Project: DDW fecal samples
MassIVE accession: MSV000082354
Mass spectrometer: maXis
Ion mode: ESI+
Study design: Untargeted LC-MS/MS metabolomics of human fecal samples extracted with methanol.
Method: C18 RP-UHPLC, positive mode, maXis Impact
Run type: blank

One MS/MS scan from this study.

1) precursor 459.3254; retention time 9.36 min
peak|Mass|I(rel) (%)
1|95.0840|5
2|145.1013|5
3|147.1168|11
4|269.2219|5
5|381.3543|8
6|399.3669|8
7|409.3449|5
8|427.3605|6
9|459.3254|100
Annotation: The ion is C30H44NaO2+. This ion alone may not settle the call.
